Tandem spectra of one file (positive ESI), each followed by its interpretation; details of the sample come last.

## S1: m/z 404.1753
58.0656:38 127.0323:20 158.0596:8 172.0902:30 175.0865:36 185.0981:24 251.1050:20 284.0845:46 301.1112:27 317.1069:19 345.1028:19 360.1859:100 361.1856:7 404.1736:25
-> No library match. No formula scored well. Precursor loses CO2 to 360.1859, C3H9N to 345.1028. Low-mass fragments fit 158.0596 C10H8NO+, 58.0656 C3H8N+. Retention 0.4 min.

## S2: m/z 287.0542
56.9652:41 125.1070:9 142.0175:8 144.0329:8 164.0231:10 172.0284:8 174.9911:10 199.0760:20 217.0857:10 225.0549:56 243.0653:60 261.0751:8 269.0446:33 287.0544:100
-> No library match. No formula scored well. Precursor loses H2O to 269.0446, CO2 to 243.0653. Retention 0.4 min.

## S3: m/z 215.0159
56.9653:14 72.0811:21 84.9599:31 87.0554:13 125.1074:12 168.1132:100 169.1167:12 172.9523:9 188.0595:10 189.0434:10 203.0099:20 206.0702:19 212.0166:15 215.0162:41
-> Tentative composition C6H8NaO7+. The call may need more than this one scan. Some main peaks are unassigned, so the spectrum may be mixed. Retention 0.4 min.

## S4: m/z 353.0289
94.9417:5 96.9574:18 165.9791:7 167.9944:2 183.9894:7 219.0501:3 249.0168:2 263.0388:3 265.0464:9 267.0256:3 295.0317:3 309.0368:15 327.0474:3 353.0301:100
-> Reads as calcium adduct ion (CaC13H12N3O5Na+). Retention 0.4 min.

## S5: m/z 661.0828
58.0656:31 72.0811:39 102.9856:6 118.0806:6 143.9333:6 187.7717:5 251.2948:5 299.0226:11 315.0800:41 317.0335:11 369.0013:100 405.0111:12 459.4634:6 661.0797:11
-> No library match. No formula scored well. Low-mass fragments fit 72.0811 C4H10N+, 58.0656 C3H8N+. Retention 0.4 min.

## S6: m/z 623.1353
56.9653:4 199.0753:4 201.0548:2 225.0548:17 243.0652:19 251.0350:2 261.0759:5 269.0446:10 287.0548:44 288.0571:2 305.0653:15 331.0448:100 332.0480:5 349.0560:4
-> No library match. Formula candidates: C26H27N2O16+ 0.39. Retention 0.4 min.

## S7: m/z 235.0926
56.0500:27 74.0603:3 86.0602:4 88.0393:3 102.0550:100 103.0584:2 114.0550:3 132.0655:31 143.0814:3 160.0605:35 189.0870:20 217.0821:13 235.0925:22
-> Likely Ethylenediaminetriacetic acid, O=C(O)CNCCN(CC(=O)O)CC(=O)O (C8H14N2O6, [M+H]+). Likely class: Carboxylic acids and derivatives. Retention 0.4 min.
Candidates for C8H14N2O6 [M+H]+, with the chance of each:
  Ethylenediaminetriacetic acid, O=C(O)CNCCN(CC(=O)O)CC(=O)O 71%
  not listed 29%

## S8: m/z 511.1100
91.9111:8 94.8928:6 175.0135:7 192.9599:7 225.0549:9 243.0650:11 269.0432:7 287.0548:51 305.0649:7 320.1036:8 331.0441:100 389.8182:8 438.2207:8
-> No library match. No formula scored well. Retention 0.4 min.

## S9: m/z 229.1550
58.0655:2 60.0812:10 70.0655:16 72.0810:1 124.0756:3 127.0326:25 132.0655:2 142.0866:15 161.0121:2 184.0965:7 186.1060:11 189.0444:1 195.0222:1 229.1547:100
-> Fragment formulas: 184.0965 C9H14NO3+, 142.0866 C7H12NO2+, 124.0756 C7H10NO+, 70.0655 C4H8N+, 60.0812 C3H10N+, 58.0655 C3H8N+. Composition C11H21N2O3+; not identified further. Retention 0.4 min.
Candidates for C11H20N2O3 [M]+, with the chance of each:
  Tmap, CC(C(=O)N1CCCC1C(=O)[O-])[N+](C)(C)C 30%
  not listed 70%

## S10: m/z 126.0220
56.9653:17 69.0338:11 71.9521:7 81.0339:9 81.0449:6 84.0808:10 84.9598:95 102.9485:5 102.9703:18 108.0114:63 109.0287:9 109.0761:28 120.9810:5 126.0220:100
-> Best structure, with high confidence: Taurine, NCCS(=O)(=O)O (C2H7NO3S, [M+H]+). Retention 0.4 min.

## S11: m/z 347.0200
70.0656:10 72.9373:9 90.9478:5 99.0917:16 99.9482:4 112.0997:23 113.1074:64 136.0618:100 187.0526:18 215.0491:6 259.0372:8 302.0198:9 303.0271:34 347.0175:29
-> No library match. No formula scored well. Low-mass fragments fit 136.0618 C5H6N5+, 113.1074 C6H13N2+, 99.0917 C5H11N2+, 70.0656 C4H8N+. Possible markers: 136.0618 (protonated adenine). Retention 0.5 min.

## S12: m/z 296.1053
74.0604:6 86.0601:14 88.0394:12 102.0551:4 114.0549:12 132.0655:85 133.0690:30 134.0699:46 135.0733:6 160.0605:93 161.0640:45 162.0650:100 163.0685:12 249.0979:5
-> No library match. No formula scored well. Low-mass fragments fit 132.0655 C5H10NO3+, 114.0549 C5H8NO2+, 88.0394 C3H6NO2+, 86.0601 C4H8NO+, 74.0604 C3H8NO+. Retention 0.5 min.

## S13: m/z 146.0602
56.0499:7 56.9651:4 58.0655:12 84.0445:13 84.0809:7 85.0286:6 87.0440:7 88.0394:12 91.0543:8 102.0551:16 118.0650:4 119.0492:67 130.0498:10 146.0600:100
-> Tentative composition C9H8NO+. Retention 0.5 min.

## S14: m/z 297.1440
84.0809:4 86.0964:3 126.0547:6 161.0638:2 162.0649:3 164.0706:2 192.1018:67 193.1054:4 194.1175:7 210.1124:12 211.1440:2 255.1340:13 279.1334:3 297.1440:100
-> Assigned ions: 255.1340 C12H19N2O4+, 210.1124 C11H16NO3+, 194.1175 C11H16NO2+, 192.1018 C11H14NO2+, 126.0547 C6H8NO2+, 84.0809 C5H10N+. Ion C14H21N2O5+, likely [M+H]+ of C14H20N2O5; structure open. Likely class: Carboxylic acids and derivatives. Retention 0.5 min.
Candidates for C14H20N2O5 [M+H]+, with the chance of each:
  CC(=O)NC(CCCCn1cc(O)c(=O)cc1C)C(=O)O (in silico) 10%
  CC(=O)NC(CCCCn1ccc(=O)c(O)c1C)C(=O)O (in silico) 5%
  CC(=O)NC(CCCCNCC(=O)c1ccco1)C(=O)O (in silico) 3%
  not listed 82%

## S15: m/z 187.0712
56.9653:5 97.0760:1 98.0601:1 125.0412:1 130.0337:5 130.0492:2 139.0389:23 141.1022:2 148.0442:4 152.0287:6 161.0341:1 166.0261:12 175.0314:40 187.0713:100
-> Tentative composition C7H11N2O4+. The call may need more than this one scan. Retention 0.5 min.

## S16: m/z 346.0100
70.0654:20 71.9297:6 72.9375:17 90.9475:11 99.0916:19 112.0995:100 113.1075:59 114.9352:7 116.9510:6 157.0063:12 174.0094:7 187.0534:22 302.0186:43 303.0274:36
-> Reads as iron adduct ion (FeC10H14N2O8+). Retention 0.6 min.

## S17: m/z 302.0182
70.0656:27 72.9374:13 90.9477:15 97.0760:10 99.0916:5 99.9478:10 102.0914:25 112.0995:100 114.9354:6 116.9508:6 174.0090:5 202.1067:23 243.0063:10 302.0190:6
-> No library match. Formula candidates: C11H13ClN3OS2+ 0.20. Low-mass fragments fit 97.0760 C5H9N2+, 70.0656 C4H8N+. Possible markers: 70.0656 (proline immonium). Retention 0.6 min.

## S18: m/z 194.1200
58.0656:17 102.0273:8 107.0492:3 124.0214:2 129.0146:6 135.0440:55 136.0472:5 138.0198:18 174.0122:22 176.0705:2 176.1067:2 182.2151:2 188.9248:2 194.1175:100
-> Ion C11H16NO2+, likely [M+H]+ of C11H15NO2; structure open. Retention 0.6 min.
Candidates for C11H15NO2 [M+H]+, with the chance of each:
  Butyl 4-aminobenzoate, CCCCOC(=O)c1ccc(N)cc1 17%
  not listed 83%

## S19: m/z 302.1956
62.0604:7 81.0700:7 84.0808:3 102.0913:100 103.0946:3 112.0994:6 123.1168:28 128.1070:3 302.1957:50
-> Main product ions: 123.1168 C9H15+, 102.0913 C5H12NO+, 81.0700 C6H9+, 62.0604 C2H8NO+. Tentatively CC1(C)CC(OC(=O)CCC(=O)O)CC(C)(C)N1CCO (C15H27NO5, [M+H]+). Retention 0.7 min.
Candidates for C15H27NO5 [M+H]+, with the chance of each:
  CC1(C)CC(OC(=O)CCC(=O)O)CC(C)(C)N1CCO 65%
  CC1(C)CC(O)CC(C)(C)N1CCOC(=O)CCC(=O)O 5%
  CCON1C(C)(C)CC(OC(=O)CCC(=O)O)CC1(C)C 4%
  CC(O)N1C(C)(C)CC(OC(=O)CCC(=O)O)CC1(C)C 3%
  not listed 23%

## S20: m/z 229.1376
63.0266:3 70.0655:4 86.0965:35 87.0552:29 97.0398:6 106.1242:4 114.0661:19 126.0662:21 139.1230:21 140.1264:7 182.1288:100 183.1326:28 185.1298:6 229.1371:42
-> Ion C10H18N3O3+, likely [M+H]+ of C10H17N3O3; structure open. Likely class: Carboxylic acids and derivatives. What was isolated is the M+1 isotope of that ion. Retention 0.7 min.

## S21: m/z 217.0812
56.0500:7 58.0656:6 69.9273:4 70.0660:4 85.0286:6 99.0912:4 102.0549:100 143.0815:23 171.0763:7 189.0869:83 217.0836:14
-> Peaks explained: 189.0869 C7H13N2O4+, 171.0763 C7H11N2O3+, 143.0815 C6H11N2O2+, 102.0549 C4H8NO2+, 85.0286 C4H5O2+, 56.0500 C3H6N+. Ion C8H13N2O5+, likely [M+H]+ of C8H12N2O5; structure open. Likely class: Carboxylic acids and derivatives. Retention 0.7 min.
Candidates, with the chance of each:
  2-[4-(carboxymethyl)-3-oxopiperazin-1-yl]acetic acid, O=C(O)CN1CCN(CC(=O)O)C(=O)C1 as [M+H]+ 19%
  Ethylenediaminetriacetic acid, O=C(O)CNCCN(CC(=O)O)CC(=O)O as [M+H-H2O]+ 13%
  CC(C(=O)O)N1CC(C(=O)O)NCC1=O as [M+H]+ (in silico) 3%
  not listed 65%

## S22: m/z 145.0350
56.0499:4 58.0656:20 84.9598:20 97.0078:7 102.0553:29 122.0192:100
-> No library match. No formula scored well. Retention 0.8 min.

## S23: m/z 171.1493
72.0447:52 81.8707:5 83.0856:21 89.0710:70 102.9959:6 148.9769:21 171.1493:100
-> Ion C9H19N2O+, likely [M+H]+ of C9H18N2O; structure open. Retention 0.8 min.
Candidates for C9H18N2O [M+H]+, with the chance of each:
  3-Cyclohexyl-1,1-dimethylurea, CN(C)C(=O)NC1CCCCC1 28%
  not listed 72%

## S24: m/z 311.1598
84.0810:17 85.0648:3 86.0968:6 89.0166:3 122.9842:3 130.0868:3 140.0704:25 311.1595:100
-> Main product ions: 140.0704 C7H10NO2+, 84.0810 C5H10N+. Ion C15H23N2O5+, likely [M+H]+ of C15H22N2O5; structure open. Likely class: Carboxylic acids and derivatives. Retention 0.8 min.

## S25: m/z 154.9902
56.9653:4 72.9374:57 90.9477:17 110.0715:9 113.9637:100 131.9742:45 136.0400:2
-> Reads as inorganic or metal-containing ion. Retention 0.9 min.

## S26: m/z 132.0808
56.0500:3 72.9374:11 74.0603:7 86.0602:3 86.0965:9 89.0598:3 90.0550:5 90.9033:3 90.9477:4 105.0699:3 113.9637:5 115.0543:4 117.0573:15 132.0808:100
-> Composition C9H10N+; not identified further. Retention 0.9 min.

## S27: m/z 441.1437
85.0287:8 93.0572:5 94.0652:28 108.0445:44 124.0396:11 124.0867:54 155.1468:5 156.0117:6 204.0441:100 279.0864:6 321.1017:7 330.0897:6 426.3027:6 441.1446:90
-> Likely Cc1cc(C)nc(NS(=O)(=O)c2ccc(NC3OC(CO)C(O)C(O)C3O)cc2)n1 (C18H24N4O7S, [M+H]+). Likely class: Benzene and substituted derivatives. Retention 0.9 min.
Candidates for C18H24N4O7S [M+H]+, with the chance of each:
  Cc1cc(C)nc(NS(=O)(=O)c2ccc(NC3OC(CO)C(O)C(O)C3O)cc2)n1 71%
  not listed 29%

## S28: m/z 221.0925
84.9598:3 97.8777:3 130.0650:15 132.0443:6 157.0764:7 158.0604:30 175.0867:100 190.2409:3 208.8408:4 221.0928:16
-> Tentatively Oxindolylalanine, NC(CC1C(=O)Nc2ccccc21)C(=O)O (C11H12N2O3, [M+H]+). Likely class: Indoles and derivatives. Retention 0.9 min.
Candidates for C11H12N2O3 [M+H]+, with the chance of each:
  Oxindolylalanine, NC(CC1C(=O)Nc2ccccc21)C(=O)O 64%
  O=C(O)C1CC2c3ccccc3NOC2N1 4%
  2-(3-amino-2-oxo-3,4-dihydro-1H-quinolin-4-yl)acetic acid, NC1C(=O)Nc2ccccc2C1CC(=O)O 4%
  O=C(O)C1CC2(O)c3ccccc3NC2N1 3%
  not listed 25%

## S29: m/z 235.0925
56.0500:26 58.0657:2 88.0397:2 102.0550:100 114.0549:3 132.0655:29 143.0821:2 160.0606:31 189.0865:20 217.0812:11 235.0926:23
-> Likely Ethylenediaminetriacetic acid, O=C(O)CNCCN(CC(=O)O)CC(=O)O (C8H14N2O6, [M+H]+). Likely class: Carboxylic acids and derivatives. Retention 0.9 min.
Candidates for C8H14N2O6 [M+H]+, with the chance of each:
  Ethylenediaminetriacetic acid, O=C(O)CNCCN(CC(=O)O)CC(=O)O 71%
  not listed 29%

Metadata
Sample origin: Mus musculus
Mass spectrometer: Q Exactive
Study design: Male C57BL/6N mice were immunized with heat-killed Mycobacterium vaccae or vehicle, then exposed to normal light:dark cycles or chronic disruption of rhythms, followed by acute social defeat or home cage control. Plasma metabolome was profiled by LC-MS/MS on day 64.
Latitude and longitude as deposited: 40.10 N, 107.25 W
Material: blood plasma
Setting: chronic disruption of rhythms
Treatment: heat-killed Mycobacterium vaccae immunization
Social defeat: yes
Method: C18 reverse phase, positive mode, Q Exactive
Time: day 64
Strain: C57BL/6N
Dataset: ONR Primary - plasma
